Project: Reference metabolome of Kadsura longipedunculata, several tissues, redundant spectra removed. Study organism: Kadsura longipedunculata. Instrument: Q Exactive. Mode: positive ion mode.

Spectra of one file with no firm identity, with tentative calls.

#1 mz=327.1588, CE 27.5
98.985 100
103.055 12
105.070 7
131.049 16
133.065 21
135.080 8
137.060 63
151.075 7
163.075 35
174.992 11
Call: Ion formula C20H23O4+; adduct and structure open. (p = 1.00).
Peak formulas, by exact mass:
- m/z 103.055 C8H7+
- m/z 105.070 C8H9+
- m/z 131.049 C9H7O+ (loss of C11H16O3)
- m/z 133.065 C9H9O+ (loss of C11H14O3)
- m/z 135.080 C9H11O+ (loss of C11H12O3)
- m/z 137.060 C8H9O2+ (loss of C12H14O2)
- m/z 151.075 C9H11O2+ (loss of C11H12O2)
- m/z 163.075 C10H11O2+ (loss of C10H12O2)
Candidates, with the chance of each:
- Secoisolariciresinol, COc1cc(CC(CO)C(CO)Cc2ccc(O)c(OC)c2)ccc1O as [M+H-2H2O]+: 0.30
- CC=Cc1cc(OC)c2c(c1)C(C)C(c1ccc(O)c(OC)c1)O2 as [M+H]+: 0.05
- something else: 0.65

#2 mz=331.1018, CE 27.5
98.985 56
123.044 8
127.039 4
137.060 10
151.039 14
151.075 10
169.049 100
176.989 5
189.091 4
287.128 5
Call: [M+H]+ of C14H18O9; probably Phloracetophenone 4'-O-glucoside, CC(=O)c1c(O)cc(OC2OC(CO)C(O)C(O)C2O)cc1O or a near isomer. (p = 0.72).
Peak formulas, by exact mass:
- m/z 123.044 C7H7O2+
- m/z 127.039 C6H7O3+
- m/z 137.060 C8H9O2+ (loss of C6H10O7)
- m/z 151.039 C8H7O3+ (loss of C6H12O6)
- m/z 151.075 C9H11O2+ (loss of C5H8O7)
- m/z 169.049 C8H9O4+ (loss of C6H10O5)
- m/z 189.091 C12H13O2+ (loss of C2H6O7)
Candidates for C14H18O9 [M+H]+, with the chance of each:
- Myrciaphenone A, CC(=O)c1c(O)cc(O)cc1OC1OC(CO)C(O)C(O)C1O: 0.16
- Phloracetophenone 4'-O-glucoside, CC(=O)c1c(O)cc(OC2OC(CO)C(O)C(O)C2O)cc1O: 0.11
- something else: 0.73

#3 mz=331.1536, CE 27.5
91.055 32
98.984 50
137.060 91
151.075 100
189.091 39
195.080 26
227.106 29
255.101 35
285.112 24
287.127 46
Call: Ion C19H23O5+, likely [M+H]+ of C19H22O5; structure open. (p = 0.86).
Peak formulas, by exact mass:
- m/z 91.055 C7H7+
- m/z 137.060 C8H9O2+ (loss of C11H14O3)
- m/z 151.075 C9H11O2+ (loss of C10H12O3)
- m/z 189.091 C12H13O2+ (loss of C7H10O3)
- m/z 195.080 C14H11O+ (loss of C5H12O4)
- m/z 227.106 C15H15O2+ (loss of C4H8O3)
- m/z 255.101 C16H15O3+ (loss of C3H8O2)
- m/z 285.112 C17H17O4+ (loss of C2H6O)
- m/z 287.127 C17H19O4+ (loss of C2H4O)

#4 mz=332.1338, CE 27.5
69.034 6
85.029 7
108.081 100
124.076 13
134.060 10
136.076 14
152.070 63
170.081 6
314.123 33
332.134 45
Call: [M+H]+ of C14H21NO8; a weak lead is Pyridoxine + O-Hex, Cc1ncc(COC2OC(CO)C(O)C(O)C2O)c(CO)c1O or something close to it. (p = 0.68).
Peak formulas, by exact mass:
- m/z 69.034 C4H5O+
- m/z 85.029 C4H5O2+
- m/z 108.081 C7H10N+
- m/z 124.076 C7H10NO+
- m/z 134.060 C8H8NO+ (loss of C6H14O7)
- m/z 136.076 C8H10NO+ (loss of C6H12O7)
- m/z 152.070 C8H10NO2+ (loss of C6H12O6)
- m/z 170.081 C8H12NO3+ (loss of C6H10O5)
- m/z 314.123 C14H20NO7+ (loss of H2O)
- m/z 332.134 C14H22NO8+ (precursor)
Candidates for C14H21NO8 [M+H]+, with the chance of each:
- Pyridoxine + O-Hex, Cc1ncc(COC2OC(CO)C(O)C(O)C2O)c(CO)c1O: 0.24
- Cc1ncc(COCC2OC(O)C(O)C(O)C2O)c(CO)c1O: 0.06
- Cc1ncc(COC2(CO)OC(CO)C(O)C2O)c(CO)c1O: 0.04
- something else: 0.66

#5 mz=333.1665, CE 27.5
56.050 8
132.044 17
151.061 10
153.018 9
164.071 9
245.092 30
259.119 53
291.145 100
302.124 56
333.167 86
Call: Tentative composition C15H21N6O3+. (p = 0.71).
Peak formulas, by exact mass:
- m/z 56.050 C3H6N+
- m/z 132.044 C8H6NO+
- m/z 151.061 C6H7N4O+ (loss of C9H14N2O2)
- m/z 164.071 C9H10NO2+ (loss of C6H11N5O)
- m/z 245.092 C13H13N2O3+ (loss of C2H8N4)
- m/z 259.119 C13H15N4O2+ (loss of C2H6N2O)
- m/z 291.145 C14H19N4O3+ (loss of CH2N2)
- m/z 302.124 C14H16N5O3+ (loss of CH5N)
- m/z 333.167 C15H21N6O3+ (precursor)

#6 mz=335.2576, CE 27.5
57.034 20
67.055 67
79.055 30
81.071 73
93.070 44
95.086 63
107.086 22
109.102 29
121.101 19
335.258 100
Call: Tentatively the lipid MG 18:3 (C21H36O4, [M+H-H2O]+). (p = 0.60).
Peak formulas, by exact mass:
- m/z 57.034 C3H5O+
- m/z 67.055 C5H7+
- m/z 79.055 C6H7+
- m/z 81.071 C6H9+
- m/z 93.070 C7H9+
- m/z 95.086 C7H11+
- m/z 107.086 C8H11+
- m/z 109.102 C8H13+
- m/z 121.101 C9H13+
- m/z 335.258 C21H35O3+ (precursor)

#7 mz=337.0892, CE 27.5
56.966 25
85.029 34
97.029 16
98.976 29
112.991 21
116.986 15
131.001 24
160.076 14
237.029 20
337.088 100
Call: By mass alone: 97.029 C5H5O2+.

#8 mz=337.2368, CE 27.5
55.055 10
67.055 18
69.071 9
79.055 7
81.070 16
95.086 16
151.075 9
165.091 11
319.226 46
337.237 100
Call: Precursor loses H2O to 319.226. By mass alone: 95.086 C7H11+, 81.070 C6H9+, 79.055 C6H7+.

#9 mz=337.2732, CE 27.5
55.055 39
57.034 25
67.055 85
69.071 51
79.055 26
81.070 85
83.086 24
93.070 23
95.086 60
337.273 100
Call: Probably MG 18:2, C21H38O4, as [M+H-H2O]+. (p = 0.70).
Peak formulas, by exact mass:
- m/z 55.055 C4H7+
- m/z 57.034 C3H5O+
- m/z 67.055 C5H7+
- m/z 69.071 C5H9+
- m/z 79.055 C6H7+
- m/z 81.070 C6H9+
- m/z 83.086 C6H11+
- m/z 93.070 C7H9+
- m/z 95.086 C7H11+
- m/z 337.273 C21H37O3+ (precursor)

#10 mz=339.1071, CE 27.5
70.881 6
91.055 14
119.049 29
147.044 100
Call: [M+H]+ of C16H18O8; a weak lead is 4-P-Coumaroylquinic acid, O=C(C=Cc1ccc(O)cc1)OC1C(O)CC(O)(C(=O)O)CC1O or something close to it. (p = 0.57).
Peak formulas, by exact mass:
- m/z 91.055 C7H7+
- m/z 119.049 C8H7O+
- m/z 147.044 C9H7O2+ (loss of C7H12O6)
Candidates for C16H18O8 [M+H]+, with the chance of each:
- O=C(C=Cc1ccc(O)cc1)OC1CC(O)(C(=O)O)CC(O)C1O: 0.30
- 4-P-Coumaroylquinic acid, O=C(C=Cc1ccc(O)cc1)OC1C(O)CC(O)(C(=O)O)CC1O: 0.12
- something else: 0.58

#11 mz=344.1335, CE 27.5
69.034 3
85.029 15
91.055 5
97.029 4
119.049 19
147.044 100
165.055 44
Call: [M+NH4]+ of C15H18O8; a weak lead is Coumaroyl Hexoside, O=C(C=Cc1ccc(O)cc1)OC1OC(CO)C(O)C(O)C1O or something close to it. (p = 0.55).
Peak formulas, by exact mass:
- m/z 85.029 C4H5O2+
- m/z 91.055 C7H7+
- m/z 119.049 C8H7O+
- m/z 147.044 C9H7O2+ (loss of C6H15NO6)
- m/z 165.055 C9H9O3+ (loss of C6H13NO5)
Candidates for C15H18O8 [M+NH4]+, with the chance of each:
- Coumaroyl Hexoside, O=C(C=Cc1ccc(O)cc1)OC1OC(CO)C(O)C(O)C1O: 0.55
- O=C(C=Cc1ccccc1O)OC1OC(CO)C(O)C(O)C1O: 0.05
- O=C(C=Cc1ccc(O)cc1)OCC1OC(O)C(O)C(O)C1O: 0.04
- O=C(O)C=Cc1ccc(OC2OC(CO)C(O)C(O)C2O)cc1: 0.04
- something else: 0.32

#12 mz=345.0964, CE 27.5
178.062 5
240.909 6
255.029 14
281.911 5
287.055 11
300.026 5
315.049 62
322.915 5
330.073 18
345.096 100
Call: [M+H]+ of C18H16O7; a weak lead is 7-demethylrobustigenin, COc1cc(OC)c(-c2coc3cc(O)cc(O)c3c2=O)cc1OC or something close to it. (p = 0.51).
Peak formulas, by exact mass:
- m/z 287.055 C15H11O6+ (loss of C3H6O)
- m/z 315.049 C16H11O7+ (loss of C2H6)
- m/z 330.073 C17H14O7+•
- m/z 345.096 C18H17O7+ (precursor)
Candidates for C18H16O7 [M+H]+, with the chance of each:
- 7-demethylrobustigenin, COc1cc(OC)c(-c2coc3cc(O)cc(O)c3c2=O)cc1OC: 0.42
- something else: 0.58

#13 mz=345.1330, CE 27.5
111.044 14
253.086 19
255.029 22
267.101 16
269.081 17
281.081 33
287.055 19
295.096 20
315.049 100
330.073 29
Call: Tentative composition C19H21O6+. (p = 0.80).
Peak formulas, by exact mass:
- m/z 111.044 C6H7O2+
- m/z 253.086 C16H13O3+ (loss of C3H8O3)
- m/z 267.101 C17H15O3+ (loss of C2H6O3)
- m/z 269.081 C16H13O4+ (loss of C3H8O2)
- m/z 281.081 C17H13O4+ (loss of C2H8O2)
- m/z 287.055 C15H11O6+ (loss of C4H10)
- m/z 295.096 C18H15O4+ (loss of CH6O2)

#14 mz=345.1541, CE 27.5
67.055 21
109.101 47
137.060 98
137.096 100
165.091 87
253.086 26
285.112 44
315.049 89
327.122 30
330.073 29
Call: Precursor loses C6H12O6 to 165.091. By mass alone: 137.096 C9H13O+, 109.101 C8H13+.

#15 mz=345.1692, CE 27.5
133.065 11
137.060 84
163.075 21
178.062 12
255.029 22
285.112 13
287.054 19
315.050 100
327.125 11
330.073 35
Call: Ion C20H25O5+, likely [M+H]+ of C20H24O5; structure open.
